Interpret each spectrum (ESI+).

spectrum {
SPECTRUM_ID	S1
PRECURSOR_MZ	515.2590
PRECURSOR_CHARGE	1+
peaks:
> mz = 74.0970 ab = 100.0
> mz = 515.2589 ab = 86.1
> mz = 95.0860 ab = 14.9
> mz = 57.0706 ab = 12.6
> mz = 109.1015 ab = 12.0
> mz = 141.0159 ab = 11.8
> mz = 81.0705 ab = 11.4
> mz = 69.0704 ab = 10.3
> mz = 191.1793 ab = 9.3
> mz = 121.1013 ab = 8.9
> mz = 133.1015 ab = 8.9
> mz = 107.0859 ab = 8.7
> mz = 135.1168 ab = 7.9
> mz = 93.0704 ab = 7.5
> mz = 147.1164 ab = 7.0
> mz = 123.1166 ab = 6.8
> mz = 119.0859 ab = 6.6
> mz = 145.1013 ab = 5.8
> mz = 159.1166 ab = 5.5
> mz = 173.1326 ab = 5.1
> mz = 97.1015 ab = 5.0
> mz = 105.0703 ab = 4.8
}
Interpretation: By mass alone: 119.0859 C9H11+, 109.1015 C8H13+, 107.0859 C8H11+, 97.1015 C7H13+, 95.0860 C7H11+, 93.0704 C7H9+, 69.0704 C5H9+. Formula: undetermined. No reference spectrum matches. It comes off at 618 s.

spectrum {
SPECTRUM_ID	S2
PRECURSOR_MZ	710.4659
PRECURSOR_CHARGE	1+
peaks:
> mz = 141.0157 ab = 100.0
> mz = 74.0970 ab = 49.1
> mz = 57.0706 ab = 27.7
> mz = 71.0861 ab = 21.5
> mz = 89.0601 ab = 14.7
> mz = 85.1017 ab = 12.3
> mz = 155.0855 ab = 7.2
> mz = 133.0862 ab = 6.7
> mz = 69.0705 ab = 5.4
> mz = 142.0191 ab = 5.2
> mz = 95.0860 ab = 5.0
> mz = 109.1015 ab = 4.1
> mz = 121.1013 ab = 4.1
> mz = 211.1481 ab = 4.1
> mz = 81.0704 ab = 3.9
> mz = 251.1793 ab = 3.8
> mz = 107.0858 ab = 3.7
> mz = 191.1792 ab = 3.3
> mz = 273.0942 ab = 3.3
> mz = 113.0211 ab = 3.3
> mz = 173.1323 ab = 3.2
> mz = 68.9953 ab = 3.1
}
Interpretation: By mass alone: 155.0855 C12H11+, 95.0860 C7H11+, 89.0601 C4H9O2+, 85.1017 C6H13+, 74.0970 C4H12N+. Formula: undetermined. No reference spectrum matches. It comes off at 618 s.

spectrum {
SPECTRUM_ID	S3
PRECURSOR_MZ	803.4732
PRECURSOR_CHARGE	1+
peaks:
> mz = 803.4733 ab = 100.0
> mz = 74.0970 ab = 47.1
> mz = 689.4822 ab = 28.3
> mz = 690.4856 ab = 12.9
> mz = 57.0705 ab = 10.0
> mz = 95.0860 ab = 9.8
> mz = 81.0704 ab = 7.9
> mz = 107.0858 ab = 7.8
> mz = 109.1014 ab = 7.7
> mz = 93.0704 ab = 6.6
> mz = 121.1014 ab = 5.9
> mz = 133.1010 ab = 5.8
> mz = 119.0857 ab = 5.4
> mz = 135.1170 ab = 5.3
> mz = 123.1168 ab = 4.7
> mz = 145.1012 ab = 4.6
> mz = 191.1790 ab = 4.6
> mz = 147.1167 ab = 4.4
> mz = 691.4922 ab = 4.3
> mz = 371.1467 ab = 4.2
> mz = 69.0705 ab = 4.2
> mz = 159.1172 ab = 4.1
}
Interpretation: By mass alone: 119.0857 C9H11+, 109.1014 C8H13+, 107.0858 C8H11+, 95.0860 C7H11+, 93.0704 C7H9+, 81.0704 C6H9+. Formula: undetermined. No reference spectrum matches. It comes off at 618 s.

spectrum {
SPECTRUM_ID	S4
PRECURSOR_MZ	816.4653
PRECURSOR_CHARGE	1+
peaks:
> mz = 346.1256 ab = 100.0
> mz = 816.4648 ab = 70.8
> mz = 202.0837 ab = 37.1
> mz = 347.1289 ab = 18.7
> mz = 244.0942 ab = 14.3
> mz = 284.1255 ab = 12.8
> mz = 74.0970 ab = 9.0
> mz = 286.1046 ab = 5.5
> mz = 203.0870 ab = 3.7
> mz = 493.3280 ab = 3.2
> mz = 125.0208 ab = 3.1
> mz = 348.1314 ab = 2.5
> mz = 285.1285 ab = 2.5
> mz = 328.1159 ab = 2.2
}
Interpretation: C46H67NNaO10+; most likely C46H67NO10 as [M+Na]+. No structure assigned. Likely class: Prenol lipids. This ion alone may not settle the call. Estimated probability 0.88. It comes off at 619 s.
Peak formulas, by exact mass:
- 74.0970: C4H12N+
- 202.0837: C10H13NNaO2+
- 244.0942: C12H15NNaO3+
- 284.1255: C15H19NNaO3+
- 286.1046: C14H17NNaO4+
- 346.1256: C16H21NNaO6+
- 816.4648: C46H67NNaO10+ (precursor)

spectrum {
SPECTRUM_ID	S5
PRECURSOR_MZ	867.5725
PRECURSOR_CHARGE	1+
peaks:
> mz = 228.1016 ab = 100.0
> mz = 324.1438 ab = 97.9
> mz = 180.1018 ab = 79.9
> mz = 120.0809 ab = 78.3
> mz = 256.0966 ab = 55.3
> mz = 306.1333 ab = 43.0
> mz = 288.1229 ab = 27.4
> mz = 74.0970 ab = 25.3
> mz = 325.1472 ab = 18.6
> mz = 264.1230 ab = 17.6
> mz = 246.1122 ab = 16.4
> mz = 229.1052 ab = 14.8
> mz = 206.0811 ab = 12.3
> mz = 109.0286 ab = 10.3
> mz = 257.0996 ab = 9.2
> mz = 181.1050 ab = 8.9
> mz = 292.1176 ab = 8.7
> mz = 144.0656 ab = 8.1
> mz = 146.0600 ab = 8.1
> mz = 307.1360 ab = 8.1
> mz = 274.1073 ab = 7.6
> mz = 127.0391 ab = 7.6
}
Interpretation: By mass alone: 146.0600 C9H8NO+, 144.0656 C6H10NO3+, 127.0391 C6H7O3+, 120.0809 C8H10N+, 109.0286 C6H5O2+. Often a marker: 120.0809 (phenylalanine immonium); isomers are possible. Formula: undetermined. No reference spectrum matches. It comes off at 619 s.

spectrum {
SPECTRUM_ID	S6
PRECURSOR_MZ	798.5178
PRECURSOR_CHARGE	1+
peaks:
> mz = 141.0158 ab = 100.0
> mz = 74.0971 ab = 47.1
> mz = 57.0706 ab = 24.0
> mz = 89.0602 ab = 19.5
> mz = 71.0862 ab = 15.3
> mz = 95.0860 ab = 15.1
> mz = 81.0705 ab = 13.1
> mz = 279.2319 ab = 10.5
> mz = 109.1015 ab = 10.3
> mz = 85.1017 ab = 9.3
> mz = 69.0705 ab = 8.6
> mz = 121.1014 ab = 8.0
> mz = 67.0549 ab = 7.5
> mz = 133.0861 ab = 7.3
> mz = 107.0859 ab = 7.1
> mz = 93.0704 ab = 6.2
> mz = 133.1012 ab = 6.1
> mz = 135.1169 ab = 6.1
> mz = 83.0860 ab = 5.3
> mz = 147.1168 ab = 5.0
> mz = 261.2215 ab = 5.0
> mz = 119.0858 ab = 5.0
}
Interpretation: By mass alone: 109.1015 C8H13+, 107.0859 C8H11+, 95.0860 C7H11+, 93.0704 C7H9+, 89.0602 C4H9O2+, 85.1017 C6H13+, 83.0860 C6H11+, 81.0705 C6H9+. Often a marker: 89.0602 (polyethylene glycol unit); isomers are possible. Formula: undetermined. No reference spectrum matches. It comes off at 619 s.

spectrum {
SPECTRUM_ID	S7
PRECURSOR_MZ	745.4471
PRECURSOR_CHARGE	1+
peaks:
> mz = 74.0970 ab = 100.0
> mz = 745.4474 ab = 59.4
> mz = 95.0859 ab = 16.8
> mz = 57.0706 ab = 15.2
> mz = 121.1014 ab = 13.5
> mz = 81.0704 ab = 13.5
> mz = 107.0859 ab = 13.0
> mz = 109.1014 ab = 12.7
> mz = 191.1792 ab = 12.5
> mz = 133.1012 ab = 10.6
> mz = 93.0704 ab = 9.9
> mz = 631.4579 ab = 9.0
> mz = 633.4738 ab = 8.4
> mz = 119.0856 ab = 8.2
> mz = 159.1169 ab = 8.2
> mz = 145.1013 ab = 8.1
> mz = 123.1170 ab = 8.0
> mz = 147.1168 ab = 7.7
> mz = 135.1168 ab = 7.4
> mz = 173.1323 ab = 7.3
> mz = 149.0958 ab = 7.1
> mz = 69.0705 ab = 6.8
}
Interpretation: By mass alone: 119.0856 C9H11+, 109.1014 C8H13+, 107.0859 C8H11+, 95.0859 C7H11+, 93.0704 C7H9+, 81.0704 C6H9+, 74.0970 C4H12N+. Ranked ion formulas (unconfirmed): C37H65N2O13+ 0.27. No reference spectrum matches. It comes off at 620 s.

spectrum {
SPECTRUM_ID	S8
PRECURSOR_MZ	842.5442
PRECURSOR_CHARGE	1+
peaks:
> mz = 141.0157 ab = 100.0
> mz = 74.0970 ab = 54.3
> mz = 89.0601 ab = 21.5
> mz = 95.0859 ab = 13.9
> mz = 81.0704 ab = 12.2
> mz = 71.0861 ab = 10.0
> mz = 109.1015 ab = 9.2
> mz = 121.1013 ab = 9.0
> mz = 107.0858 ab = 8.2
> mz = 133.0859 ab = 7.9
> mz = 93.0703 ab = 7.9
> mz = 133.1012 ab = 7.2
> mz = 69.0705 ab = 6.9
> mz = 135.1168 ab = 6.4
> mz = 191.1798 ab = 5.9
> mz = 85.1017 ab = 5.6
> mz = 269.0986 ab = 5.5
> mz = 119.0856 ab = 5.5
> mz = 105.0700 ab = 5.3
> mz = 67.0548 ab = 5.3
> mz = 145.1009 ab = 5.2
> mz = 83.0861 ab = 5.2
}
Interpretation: By mass alone: 119.0856 C9H11+, 109.1015 C8H13+, 107.0858 C8H11+, 105.0700 C8H9+, 95.0859 C7H11+, 93.0703 C7H9+, 89.0601 C4H9O2+, 85.1017 C6H13+, 83.0861 C6H11+, 81.0704 C6H9+, 74.0970 C4H12N+, 71.0861 C5H11+. Often a marker: 89.0601 (polyethylene glycol unit); isomers are possible. Formula: undetermined. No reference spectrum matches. It comes off at 620 s.

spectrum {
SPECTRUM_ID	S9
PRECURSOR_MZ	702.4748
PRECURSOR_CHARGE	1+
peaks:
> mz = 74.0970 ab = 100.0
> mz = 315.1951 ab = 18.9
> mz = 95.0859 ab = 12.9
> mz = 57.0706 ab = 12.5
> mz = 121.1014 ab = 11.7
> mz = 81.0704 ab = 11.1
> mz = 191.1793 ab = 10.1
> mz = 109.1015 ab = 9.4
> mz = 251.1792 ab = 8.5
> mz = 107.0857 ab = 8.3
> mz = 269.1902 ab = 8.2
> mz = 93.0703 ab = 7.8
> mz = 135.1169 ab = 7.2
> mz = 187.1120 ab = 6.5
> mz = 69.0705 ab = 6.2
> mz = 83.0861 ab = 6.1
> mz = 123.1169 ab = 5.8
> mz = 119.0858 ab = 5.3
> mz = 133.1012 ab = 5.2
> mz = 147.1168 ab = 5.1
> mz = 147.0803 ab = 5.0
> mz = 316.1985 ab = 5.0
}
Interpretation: By mass alone: 119.0858 C9H11+, 109.1015 C8H13+, 107.0857 C8H11+, 95.0859 C7H11+, 93.0703 C7H9+, 83.0861 C6H11+, 81.0704 C6H9+, 74.0970 C4H12N+. Formula: undetermined. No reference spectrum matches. It comes off at 621 s.

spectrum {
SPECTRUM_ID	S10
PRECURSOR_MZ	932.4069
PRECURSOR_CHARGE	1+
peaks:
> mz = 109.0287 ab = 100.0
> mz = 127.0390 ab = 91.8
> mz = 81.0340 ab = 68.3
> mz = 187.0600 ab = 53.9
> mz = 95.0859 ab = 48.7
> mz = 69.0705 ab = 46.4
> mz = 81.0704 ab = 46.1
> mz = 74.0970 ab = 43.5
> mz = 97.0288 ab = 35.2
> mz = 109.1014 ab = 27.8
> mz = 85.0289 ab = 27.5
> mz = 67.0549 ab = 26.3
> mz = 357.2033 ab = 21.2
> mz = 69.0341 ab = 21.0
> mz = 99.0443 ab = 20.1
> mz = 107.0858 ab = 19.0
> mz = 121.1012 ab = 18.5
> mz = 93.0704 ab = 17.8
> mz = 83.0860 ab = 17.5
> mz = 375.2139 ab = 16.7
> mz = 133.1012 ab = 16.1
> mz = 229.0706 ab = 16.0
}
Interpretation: By mass alone: 127.0390 C6H7O3+, 109.1014 C8H13+, 109.0287 C6H5O2+, 107.0858 C8H11+, 99.0443 C5H7O2+, 97.0288 C5H5O2+, 95.0859 C7H11+, 93.0704 C7H9+, 85.0289 C4H5O2+, 83.0860 C6H11+, 81.0704 C6H9+, 81.0340 C5H5O+, 74.0970 C4H12N+. Formula: undetermined. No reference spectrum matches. It comes off at 622 s.

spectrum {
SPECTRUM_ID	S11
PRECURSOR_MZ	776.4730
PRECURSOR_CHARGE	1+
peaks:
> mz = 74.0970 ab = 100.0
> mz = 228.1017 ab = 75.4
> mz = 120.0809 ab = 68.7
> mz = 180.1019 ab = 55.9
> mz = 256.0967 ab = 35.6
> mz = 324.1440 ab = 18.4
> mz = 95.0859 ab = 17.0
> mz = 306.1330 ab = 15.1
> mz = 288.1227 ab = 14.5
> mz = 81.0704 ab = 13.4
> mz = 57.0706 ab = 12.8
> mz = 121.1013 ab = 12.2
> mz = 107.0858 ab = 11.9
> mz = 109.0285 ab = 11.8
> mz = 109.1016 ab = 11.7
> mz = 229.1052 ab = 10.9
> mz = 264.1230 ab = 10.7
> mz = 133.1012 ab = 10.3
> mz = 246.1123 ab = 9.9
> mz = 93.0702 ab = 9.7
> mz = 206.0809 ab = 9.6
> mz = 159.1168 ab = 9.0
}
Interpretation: Best ion formula, uncertain: C46H66NO9+. This ion alone may not settle the call. Estimated probability 0.79. It comes off at 622 s.
Peak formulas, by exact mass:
- 57.0706: C4H9+
- 74.0970: C4H12N+
- 81.0704: C6H9+
- 93.0702: C7H9+
- 95.0859: C7H11+
- 107.0858: C8H11+
- 109.0285: C6H5O2+
- 109.1016: C8H13+
- 120.0809: C8H10N+
- 180.1019: C10H14NO2+
- 206.0809: C11H12NO3+
- 228.1017: C14H14NO2+
- 246.1123: C14H16NO3+
- 256.0967: C15H14NO3+
- 264.1230: C14H18NO4+
- 288.1227: C16H18NO4+
- 324.1440: C16H22NO6+

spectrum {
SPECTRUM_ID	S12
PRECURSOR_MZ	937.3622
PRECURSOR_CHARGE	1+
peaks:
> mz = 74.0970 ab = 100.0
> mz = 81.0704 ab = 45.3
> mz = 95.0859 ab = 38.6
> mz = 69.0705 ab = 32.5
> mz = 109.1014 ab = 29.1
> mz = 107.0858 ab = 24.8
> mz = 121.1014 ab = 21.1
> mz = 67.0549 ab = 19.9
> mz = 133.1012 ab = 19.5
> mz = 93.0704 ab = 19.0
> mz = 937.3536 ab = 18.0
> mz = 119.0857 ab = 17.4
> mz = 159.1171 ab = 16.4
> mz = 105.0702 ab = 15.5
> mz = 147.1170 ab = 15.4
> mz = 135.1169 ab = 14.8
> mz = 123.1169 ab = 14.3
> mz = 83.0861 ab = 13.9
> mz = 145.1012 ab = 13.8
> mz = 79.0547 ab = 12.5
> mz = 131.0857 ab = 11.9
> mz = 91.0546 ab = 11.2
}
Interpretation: By mass alone: 119.0857 C9H11+, 109.1014 C8H13+, 107.0858 C8H11+, 105.0702 C8H9+, 95.0859 C7H11+, 93.0704 C7H9+, 91.0546 C7H7+, 83.0861 C6H11+, 81.0704 C6H9+, 79.0547 C6H7+, 74.0970 C4H12N+. Formula: undetermined. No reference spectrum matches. It comes off at 622 s.

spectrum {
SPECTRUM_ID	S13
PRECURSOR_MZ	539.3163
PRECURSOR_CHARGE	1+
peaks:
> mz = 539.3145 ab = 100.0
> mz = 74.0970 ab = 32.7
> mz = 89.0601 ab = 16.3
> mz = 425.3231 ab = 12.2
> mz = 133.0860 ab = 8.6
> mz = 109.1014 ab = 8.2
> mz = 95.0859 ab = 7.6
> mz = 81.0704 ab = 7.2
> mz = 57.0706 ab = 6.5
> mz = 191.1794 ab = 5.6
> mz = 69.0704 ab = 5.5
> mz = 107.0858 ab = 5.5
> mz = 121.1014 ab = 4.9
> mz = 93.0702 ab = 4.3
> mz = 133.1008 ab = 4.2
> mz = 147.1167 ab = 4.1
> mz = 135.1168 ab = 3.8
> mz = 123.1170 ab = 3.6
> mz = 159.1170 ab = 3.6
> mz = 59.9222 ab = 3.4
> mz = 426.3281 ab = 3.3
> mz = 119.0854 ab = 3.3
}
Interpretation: By mass alone: 119.0854 C9H11+, 109.1014 C8H13+, 107.0858 C8H11+, 95.0859 C7H11+, 93.0702 C7H9+, 89.0601 C4H9O2+, 81.0704 C6H9+, 74.0970 C4H12N+, 69.0704 C5H9+. Often a marker: 89.0601 (polyethylene glycol unit); isomers are possible. Ranked ion formulas (unconfirmed): C24H47N2O11+ 0.17. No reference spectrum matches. It comes off at 623 s.

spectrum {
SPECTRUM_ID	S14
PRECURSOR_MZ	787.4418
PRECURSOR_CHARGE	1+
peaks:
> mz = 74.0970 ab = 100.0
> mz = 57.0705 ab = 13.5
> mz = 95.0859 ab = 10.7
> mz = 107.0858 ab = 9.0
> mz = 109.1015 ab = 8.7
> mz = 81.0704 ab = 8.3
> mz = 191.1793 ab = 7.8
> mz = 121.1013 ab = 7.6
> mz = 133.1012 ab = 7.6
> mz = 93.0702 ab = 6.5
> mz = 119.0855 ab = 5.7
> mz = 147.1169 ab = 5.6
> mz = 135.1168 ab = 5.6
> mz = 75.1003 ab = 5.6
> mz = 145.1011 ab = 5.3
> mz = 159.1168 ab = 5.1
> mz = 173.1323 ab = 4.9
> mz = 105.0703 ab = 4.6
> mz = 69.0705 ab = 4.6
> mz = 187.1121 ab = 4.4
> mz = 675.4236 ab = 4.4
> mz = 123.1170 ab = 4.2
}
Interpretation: By mass alone: 119.0855 C9H11+, 109.1015 C8H13+, 107.0858 C8H11+, 95.0859 C7H11+, 93.0702 C7H9+, 81.0704 C6H9+, 74.0970 C4H12N+. Formula: undetermined. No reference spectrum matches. It comes off at 624 s.

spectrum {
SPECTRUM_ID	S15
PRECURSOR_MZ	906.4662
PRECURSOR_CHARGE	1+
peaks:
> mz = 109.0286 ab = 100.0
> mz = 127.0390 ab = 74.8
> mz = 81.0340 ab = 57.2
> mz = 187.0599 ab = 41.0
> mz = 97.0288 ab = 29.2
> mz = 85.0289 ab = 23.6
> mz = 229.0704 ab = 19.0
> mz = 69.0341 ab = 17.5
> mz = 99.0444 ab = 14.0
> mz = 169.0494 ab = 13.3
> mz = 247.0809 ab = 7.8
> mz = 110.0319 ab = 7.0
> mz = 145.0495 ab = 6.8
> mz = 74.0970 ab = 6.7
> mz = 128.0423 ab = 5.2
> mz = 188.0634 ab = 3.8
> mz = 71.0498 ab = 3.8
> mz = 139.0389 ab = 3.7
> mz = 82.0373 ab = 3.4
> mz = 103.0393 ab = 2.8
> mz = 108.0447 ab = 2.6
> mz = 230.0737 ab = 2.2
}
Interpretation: By mass alone: 145.0495 C6H9O4+, 127.0390 C6H7O3+, 109.0286 C6H5O2+, 99.0444 C5H7O2+, 97.0288 C5H5O2+, 85.0289 C4H5O2+, 81.0340 C5H5O+, 74.0970 C4H12N+. Formula: undetermined. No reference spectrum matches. It comes off at 624 s.

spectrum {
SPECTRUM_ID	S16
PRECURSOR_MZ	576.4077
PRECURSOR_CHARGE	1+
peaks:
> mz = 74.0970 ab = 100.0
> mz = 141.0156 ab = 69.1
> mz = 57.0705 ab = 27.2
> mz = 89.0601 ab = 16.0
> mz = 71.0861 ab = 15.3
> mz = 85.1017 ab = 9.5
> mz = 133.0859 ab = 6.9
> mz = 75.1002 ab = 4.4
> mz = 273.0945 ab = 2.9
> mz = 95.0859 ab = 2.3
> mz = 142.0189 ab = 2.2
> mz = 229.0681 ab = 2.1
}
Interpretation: By mass alone: 89.0601 C4H9O2+, 85.1017 C6H13+, 74.0970 C4H12N+, 71.0861 C5H11+. Often a marker: 89.0601 (polyethylene glycol unit); isomers are possible. Ranked ion formulas (unconfirmed): C28H59NNaO9+ 0.12. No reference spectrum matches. It comes off at 624 s.

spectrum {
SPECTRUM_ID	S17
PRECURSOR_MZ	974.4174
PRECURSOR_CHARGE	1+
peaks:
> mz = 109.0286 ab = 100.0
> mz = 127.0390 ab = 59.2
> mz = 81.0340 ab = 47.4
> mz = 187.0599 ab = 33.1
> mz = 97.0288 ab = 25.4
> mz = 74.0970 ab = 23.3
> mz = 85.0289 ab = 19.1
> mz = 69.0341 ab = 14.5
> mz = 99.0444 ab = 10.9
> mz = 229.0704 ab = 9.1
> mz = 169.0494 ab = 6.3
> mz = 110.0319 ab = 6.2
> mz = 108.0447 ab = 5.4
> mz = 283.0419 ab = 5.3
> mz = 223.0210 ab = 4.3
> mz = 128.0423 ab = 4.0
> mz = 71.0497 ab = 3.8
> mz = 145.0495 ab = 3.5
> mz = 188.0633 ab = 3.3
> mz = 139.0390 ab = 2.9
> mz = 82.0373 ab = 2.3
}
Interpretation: By mass alone: 127.0390 C6H7O3+, 109.0286 C6H5O2+, 108.0447 C6H6NO+, 99.0444 C5H7O2+, 97.0288 C5H5O2+, 85.0289 C4H5O2+, 81.0340 C5H5O+, 74.0970 C4H12N+. Formula: undetermined. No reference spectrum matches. It comes off at 625 s.

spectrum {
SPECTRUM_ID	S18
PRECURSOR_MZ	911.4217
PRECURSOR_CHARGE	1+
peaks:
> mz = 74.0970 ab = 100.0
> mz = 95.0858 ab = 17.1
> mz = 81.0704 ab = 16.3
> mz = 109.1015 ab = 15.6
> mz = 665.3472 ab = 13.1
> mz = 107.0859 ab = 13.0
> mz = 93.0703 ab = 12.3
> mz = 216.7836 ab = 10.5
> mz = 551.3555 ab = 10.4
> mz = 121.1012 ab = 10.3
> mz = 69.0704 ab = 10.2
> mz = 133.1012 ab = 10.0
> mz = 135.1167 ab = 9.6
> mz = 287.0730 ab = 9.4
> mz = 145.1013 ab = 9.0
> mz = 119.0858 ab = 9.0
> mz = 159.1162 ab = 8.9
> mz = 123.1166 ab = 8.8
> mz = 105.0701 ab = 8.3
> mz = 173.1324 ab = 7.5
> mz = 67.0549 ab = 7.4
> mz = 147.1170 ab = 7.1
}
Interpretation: By mass alone: 119.0858 C9H11+, 109.1015 C8H13+, 107.0859 C8H11+, 105.0701 C8H9+, 95.0858 C7H11+, 93.0703 C7H9+, 81.0704 C6H9+, 74.0970 C4H12N+, 69.0704 C5H9+. Formula: undetermined. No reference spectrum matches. It comes off at 626 s.

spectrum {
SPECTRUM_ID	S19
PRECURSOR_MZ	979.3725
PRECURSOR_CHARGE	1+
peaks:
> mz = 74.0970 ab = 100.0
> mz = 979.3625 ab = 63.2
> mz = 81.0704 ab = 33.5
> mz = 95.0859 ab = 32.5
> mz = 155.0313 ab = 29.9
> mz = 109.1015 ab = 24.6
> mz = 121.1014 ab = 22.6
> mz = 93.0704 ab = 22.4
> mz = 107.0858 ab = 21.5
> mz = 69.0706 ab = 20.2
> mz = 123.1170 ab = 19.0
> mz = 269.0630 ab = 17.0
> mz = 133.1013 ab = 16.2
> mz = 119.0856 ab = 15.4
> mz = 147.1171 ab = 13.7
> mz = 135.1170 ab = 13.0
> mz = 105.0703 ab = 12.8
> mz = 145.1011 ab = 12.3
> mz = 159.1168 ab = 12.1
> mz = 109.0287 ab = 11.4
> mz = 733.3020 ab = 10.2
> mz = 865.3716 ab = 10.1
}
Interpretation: By mass alone: 119.0856 C9H11+, 109.1015 C8H13+, 109.0287 C6H5O2+, 107.0858 C8H11+, 105.0703 C8H9+, 95.0859 C7H11+, 93.0704 C7H9+, 81.0704 C6H9+. Formula: undetermined. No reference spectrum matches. It comes off at 626 s.

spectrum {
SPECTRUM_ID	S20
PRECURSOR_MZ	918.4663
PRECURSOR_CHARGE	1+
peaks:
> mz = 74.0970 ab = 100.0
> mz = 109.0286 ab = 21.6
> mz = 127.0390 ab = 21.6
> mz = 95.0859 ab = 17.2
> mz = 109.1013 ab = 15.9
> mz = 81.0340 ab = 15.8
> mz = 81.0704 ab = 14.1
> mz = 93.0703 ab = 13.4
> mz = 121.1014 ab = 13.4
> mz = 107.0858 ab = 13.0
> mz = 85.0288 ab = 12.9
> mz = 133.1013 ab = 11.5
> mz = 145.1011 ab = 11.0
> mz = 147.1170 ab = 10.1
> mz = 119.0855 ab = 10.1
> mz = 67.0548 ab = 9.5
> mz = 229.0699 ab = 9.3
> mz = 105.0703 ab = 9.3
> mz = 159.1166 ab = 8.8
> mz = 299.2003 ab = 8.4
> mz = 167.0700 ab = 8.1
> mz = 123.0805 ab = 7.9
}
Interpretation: By mass alone: 127.0390 C6H7O3+, 123.0805 C8H11O+, 119.0855 C9H11+, 109.1013 C8H13+, 109.0286 C6H5O2+, 107.0858 C8H11+, 105.0703 C8H9+, 95.0859 C7H11+, 93.0703 C7H9+, 85.0288 C4H5O2+, 81.0704 C6H9+, 81.0340 C5H5O+, 74.0970 C4H12N+. Formula: undetermined. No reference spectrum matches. It comes off at 627 s.

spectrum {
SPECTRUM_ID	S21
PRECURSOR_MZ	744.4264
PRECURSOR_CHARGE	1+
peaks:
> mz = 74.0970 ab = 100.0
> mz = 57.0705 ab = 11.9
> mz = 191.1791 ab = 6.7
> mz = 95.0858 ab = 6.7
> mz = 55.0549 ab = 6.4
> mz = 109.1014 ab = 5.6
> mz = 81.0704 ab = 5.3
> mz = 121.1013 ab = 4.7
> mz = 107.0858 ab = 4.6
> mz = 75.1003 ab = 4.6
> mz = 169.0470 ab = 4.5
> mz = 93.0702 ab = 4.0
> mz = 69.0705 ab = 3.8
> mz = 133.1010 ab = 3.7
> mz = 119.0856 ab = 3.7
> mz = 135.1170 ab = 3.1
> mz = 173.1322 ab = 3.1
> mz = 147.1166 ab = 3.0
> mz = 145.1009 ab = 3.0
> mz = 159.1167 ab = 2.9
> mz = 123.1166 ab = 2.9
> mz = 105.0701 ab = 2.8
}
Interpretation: By mass alone: 109.1014 C8H13+, 95.0858 C7H11+, 81.0704 C6H9+, 74.0970 C4H12N+. Formula: undetermined. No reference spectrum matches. It comes off at 628 s.

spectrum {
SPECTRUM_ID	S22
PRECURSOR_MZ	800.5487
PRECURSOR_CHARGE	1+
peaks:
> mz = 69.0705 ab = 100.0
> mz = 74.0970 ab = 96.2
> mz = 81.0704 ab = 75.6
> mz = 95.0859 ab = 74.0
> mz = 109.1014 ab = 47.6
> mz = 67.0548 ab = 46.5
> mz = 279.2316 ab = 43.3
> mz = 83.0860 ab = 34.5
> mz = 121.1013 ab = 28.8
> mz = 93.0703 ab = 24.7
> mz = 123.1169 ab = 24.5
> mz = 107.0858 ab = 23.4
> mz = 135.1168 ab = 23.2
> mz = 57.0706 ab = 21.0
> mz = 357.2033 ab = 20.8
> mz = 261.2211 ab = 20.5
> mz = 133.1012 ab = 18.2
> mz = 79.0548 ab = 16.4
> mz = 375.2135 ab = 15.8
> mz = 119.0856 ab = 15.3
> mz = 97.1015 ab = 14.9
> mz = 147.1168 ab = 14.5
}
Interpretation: By mass alone: 119.0856 C9H11+, 109.1014 C8H13+, 107.0858 C8H11+, 97.1015 C7H13+, 95.0859 C7H11+, 93.0703 C7H9+, 83.0860 C6H11+, 81.0704 C6H9+, 79.0548 C6H7+, 74.0970 C4H12N+. Formula: undetermined. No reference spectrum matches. It comes off at 629 s.

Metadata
Source given for the study: environmental samples
Mass spectrometer: Q Exactive HF
Preparation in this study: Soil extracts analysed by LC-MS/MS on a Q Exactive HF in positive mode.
Method: positive mode LC-MS/MS, Q Exactive HF
Material: forest soil
Setting: forest
Dataset: Tuebingen Forest Soil Meta-Metabolome
Accession: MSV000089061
